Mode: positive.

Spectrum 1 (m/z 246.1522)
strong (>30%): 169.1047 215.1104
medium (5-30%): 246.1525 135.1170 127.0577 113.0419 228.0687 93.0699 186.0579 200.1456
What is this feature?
Not annotated. tR 5.2 min.

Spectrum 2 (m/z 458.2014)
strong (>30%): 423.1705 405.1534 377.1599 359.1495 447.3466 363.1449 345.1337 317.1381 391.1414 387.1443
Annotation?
Not annotated. tR 5.2 min.

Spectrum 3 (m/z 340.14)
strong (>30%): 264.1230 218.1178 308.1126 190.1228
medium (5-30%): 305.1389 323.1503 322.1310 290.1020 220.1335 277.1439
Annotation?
No annotation. tR 5.3 min.

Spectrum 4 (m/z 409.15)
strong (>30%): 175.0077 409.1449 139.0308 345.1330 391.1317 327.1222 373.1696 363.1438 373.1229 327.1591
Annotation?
No confident match or formula. tR 5.3 min.

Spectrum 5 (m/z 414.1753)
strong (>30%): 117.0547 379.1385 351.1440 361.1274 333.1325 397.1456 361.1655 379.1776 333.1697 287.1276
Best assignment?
Small ions: 117.0547 C5H9O3+. tR 5.4 min.

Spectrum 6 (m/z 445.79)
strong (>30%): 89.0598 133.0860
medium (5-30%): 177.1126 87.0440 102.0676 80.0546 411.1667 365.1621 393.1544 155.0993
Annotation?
Small ions: 133.0860 C6H13O3+, 89.0598 C4H9O2+, 87.0440 C4H7O2+. tR 5.4 min.

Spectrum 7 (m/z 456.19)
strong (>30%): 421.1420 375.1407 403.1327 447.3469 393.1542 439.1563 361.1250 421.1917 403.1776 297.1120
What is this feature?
Not annotated. tR 5.5 min.

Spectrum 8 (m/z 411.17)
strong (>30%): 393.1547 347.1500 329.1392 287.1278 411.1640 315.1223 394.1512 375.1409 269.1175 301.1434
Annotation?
Reads as calcium adduct ion (CaC16H34NO6Cl+). Confidence 0.68. tR 5.5 min.

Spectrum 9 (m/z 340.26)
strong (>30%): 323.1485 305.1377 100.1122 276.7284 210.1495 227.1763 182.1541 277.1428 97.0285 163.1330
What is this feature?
Small ions: 163.1330 C8H19O3+, 100.1122 C6H14N+, 97.0285 C5H5O2+. tR 5.6 min.

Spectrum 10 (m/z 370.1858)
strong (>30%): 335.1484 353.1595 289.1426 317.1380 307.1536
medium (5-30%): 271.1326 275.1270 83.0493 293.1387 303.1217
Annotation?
Small ions: 83.0493 C5H7O+. tR 5.8 min.

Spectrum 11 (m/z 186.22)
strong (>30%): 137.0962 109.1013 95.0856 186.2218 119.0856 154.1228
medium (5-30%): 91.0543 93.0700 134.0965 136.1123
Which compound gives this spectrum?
Not annotated. tR 5.9 min.

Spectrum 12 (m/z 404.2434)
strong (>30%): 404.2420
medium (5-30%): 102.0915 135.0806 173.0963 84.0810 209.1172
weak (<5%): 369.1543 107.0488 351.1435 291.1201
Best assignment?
Small ions: 135.0806 C9H11O+, 102.0915 C5H12NO+, 84.0810 C5H10N+. tR 5.9 min.

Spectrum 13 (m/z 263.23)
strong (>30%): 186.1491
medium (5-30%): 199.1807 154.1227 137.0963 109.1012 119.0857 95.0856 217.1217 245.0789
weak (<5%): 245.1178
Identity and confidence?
Unknown. tR 5.9 min.

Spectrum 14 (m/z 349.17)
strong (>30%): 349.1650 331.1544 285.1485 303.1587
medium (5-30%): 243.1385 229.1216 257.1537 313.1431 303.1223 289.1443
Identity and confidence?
Reads as calcium adduct ion (CaC13H31N3O3S+). Confidence 0.57. tR 5.9 min.

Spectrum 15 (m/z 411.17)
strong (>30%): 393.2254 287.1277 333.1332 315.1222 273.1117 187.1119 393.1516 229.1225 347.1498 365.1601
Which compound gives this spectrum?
Reads as calcium adduct ion (CaC16H34NO6Cl+). Confidence 0.60. tR 6.1 min.

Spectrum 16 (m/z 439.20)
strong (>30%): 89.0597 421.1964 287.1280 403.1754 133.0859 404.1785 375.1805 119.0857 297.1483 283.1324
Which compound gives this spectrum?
Small ions: 133.0859 C6H13O3+, 119.0857 C9H11+, 89.0597 C4H9O2+. tR 6.1 min.

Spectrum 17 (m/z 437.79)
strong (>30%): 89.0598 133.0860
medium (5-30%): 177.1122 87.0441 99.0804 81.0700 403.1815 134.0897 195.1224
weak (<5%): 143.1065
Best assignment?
Small ions: 133.0860 C6H13O3+, 99.0804 C6H11O+, 89.0598 C4H9O2+, 87.0441 C4H7O2+, 81.0700 C6H9+. tR 6.1 min.

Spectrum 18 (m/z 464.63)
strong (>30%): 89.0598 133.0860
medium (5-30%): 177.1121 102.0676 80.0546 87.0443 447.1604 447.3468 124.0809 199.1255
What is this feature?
Small ions: 133.0860 C6H13O3+, 89.0598 C4H9O2+, 87.0443 C4H7O2+. tR 6.2 min.

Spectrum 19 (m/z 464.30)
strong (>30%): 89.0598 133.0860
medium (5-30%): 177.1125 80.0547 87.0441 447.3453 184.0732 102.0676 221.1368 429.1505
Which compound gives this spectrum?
Small ions: 133.0860 C6H13O3+, 89.0598 C4H9O2+, 87.0441 C4H7O2+. tR 6.2 min.

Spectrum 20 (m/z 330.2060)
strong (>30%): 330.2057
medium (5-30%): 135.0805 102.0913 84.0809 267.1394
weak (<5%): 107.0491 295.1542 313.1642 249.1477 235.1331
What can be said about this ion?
Small ions: 135.0805 C9H11O+, 107.0491 C7H7O+, 102.0913 C5H12NO+, 84.0809 C5H10N+. tR 6.3 min.

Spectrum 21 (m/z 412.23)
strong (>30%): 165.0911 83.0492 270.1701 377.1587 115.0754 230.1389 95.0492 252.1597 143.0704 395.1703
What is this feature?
Small ions: 143.0704 C7H11O3+, 115.0754 C6H11O2+, 95.0492 C6H7O+, 83.0492 C5H7O+. tR 6.3 min.

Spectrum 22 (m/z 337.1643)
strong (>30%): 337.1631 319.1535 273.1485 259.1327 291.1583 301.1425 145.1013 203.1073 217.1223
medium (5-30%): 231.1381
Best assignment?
Small ions: 145.1013 C11H13+. tR 6.5 min.

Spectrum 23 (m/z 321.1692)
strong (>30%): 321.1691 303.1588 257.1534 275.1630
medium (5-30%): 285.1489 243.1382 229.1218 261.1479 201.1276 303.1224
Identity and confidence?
Unassigned. tR 6.6 min.

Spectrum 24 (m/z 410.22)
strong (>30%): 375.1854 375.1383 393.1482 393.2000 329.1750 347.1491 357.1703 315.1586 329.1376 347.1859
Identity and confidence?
Unknown. tR 6.6 min.

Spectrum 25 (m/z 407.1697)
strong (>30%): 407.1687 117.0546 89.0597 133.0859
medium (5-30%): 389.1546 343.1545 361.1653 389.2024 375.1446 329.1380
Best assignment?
Small ions: 133.0859 C6H13O3+, 117.0546 C5H9O3+, 89.0597 C4H9O2+. tR 6.7 min.

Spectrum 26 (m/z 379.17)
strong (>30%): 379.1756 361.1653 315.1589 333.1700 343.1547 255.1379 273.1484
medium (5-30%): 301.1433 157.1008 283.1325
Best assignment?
Reads as calcium adduct ion (CaC15H33NO5S+). Confidence 0.60. tR 6.7 min.

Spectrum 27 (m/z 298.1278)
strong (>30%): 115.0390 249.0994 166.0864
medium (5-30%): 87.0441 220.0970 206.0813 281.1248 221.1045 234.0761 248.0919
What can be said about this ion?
Small ions: 115.0390 C5H7O3+, 87.0441 C4H7O2+. tR 6.8 min.

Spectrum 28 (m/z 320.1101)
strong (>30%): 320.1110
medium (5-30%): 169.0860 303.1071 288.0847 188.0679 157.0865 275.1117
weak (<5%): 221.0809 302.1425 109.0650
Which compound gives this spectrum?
Small ions: 157.0865 C8H13O3+, 109.0650 C7H9O+. tR 6.8 min.

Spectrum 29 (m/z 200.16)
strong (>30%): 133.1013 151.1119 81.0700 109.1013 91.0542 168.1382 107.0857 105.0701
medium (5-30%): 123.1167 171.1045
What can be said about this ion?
Unassigned. tR 6.8 min.

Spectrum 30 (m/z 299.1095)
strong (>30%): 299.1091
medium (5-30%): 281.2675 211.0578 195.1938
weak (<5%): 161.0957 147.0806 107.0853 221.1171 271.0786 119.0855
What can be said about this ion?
Small ions: 119.0855 C9H11+, 107.0853 C8H11+. tR 6.9 min.

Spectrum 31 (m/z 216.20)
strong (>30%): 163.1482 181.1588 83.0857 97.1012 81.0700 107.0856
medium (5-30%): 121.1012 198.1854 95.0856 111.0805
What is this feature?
Unassigned. tR 6.9 min.

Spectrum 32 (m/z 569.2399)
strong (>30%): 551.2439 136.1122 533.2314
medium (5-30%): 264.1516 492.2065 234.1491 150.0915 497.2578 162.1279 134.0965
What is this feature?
Small ions: 162.1279 C11H16N+, 150.0915 C9H12NO+, 136.1122 C9H14N+, 134.0965 C9H12N+. tR 6.9 min.

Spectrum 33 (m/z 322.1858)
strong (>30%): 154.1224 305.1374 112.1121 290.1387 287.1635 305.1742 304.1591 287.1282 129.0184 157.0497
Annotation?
Small ions: 112.1121 C7H14N+. tR 6.9 min.

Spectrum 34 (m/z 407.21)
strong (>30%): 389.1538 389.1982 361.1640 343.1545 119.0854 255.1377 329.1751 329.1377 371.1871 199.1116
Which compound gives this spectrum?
Small ions: 119.0854 C9H11+. tR 7.0 min.

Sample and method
Source given for the study: environmental samples
Mass spectrometer: Q Exactive
Preparation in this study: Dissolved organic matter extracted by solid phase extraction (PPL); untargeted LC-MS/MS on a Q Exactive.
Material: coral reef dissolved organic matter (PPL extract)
Extract: solid phase extraction PPL
Setting: coral reef incubation experiment
Title: Coral reef DOM - REACTOME Hawaii 2017
Repository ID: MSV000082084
